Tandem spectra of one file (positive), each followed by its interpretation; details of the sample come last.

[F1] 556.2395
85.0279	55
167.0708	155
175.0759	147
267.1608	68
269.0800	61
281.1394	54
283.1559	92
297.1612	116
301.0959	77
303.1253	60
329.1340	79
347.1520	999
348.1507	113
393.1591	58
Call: Ion C26H38NO12+, likely [M+NH4]+ of C26H34O12; structure open. RT 2.3 min.

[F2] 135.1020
75.0419	72
89.0596	999	C4H9O2+ (C2H6O lost)
91.0602	57
91.0762	120	C4H11O2+ (C2H4O lost)
97.0067	65
107.0844	35
117.0543	50
117.0905	390	C6H13O2+ (H2O lost)
118.0942	35
118.9222	35
133.0332	52
135.1021	733	C6H15O3+ precursor
Call: [M+H]+ of C6H14O3, probably 2-(2-Ethoxyethoxy)ethanol, CCOCCOCCO. RT 0.8 min.
Candidates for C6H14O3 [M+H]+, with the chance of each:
- 2-(2-Ethoxyethoxy)ethanol, CCOCCOCCO (79%)
- none of these (21%)

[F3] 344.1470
125.0595	163	C7H9O2+
139.0382	49	C7H7O3+
153.0557	497	C8H9O3+ (C9H14NNaO2 lost)
154.0624	151	C9H9NNa+ (C8H14O5 lost)
165.0570	51
170.0629	87
181.0509	75
185.0810	999	C9H13O4+ (C8H10NNaO lost)
193.0467	57	C8H10NaO4+ (C9H13NO lost)
211.0744	190
245.0858	61
325.1656	49
327.1654	60
344.1499	304	C17H23NNaO5+ precursor
Call: Best ion formula, uncertain: C17H23NNaO5+. RT 1.8 min.

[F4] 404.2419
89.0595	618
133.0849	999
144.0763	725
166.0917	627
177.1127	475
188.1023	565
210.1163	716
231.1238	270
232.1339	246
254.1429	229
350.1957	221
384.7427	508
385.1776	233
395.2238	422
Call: Small ions: 144.0763 C5H10N3O2+, 89.0595 C4H9O2+. No confident formula. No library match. RT 3.1 min.

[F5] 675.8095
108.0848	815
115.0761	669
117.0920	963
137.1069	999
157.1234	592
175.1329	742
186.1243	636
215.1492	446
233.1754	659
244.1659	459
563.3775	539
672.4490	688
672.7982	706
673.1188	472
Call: Small ions: 137.1069 C8H13N2+, 115.0761 C6H11O2+. No confident formula. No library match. RT 9.2 min.

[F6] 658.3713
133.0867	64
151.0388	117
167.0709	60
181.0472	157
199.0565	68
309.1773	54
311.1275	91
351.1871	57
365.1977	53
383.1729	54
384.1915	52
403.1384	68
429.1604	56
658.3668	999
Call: Small ions: 167.0709 C9H11O3+, 133.0867 C6H13O3+. No confident formula. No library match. RT 2.9 min.

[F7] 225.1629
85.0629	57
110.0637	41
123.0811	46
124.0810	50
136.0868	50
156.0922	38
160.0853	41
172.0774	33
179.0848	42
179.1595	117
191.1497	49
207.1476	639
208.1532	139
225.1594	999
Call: No confident formula. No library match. RT 2.3 min.

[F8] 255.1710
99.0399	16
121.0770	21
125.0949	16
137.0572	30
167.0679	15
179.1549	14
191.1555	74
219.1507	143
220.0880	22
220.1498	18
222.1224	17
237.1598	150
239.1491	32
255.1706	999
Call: Neutral losses: H2O to 237.1598, 2 H2O to 219.1507, CH2O2 + H2O to 191.1555. No confident formula. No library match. RT 2.0 min.

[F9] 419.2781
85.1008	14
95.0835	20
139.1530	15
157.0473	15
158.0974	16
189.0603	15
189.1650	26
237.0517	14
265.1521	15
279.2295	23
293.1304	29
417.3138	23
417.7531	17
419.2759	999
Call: Best ion formula, uncertain: C23H40NaO5+. This ion alone may not settle the call. RT 6.3 min.

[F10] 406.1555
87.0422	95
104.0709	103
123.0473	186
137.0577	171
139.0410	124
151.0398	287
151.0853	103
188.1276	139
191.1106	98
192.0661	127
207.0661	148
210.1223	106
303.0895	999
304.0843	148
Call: Small ions: 104.0709 C4H10NO2+. No confident formula. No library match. RT 1.6 min.

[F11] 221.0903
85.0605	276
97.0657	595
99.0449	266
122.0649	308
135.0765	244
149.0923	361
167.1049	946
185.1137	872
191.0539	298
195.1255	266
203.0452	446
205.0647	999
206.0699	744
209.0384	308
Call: Neutral losses: HCl to 185.1137. Small ions: 99.0449 C5H7O2+. No confident formula. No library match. RT 1.2 min.

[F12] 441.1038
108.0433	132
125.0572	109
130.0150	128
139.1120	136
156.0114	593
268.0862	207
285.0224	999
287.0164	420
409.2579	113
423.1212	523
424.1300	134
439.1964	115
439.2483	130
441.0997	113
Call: Small ions: 139.1120 C9H15O+. No confident formula. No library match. RT 4.0 min.
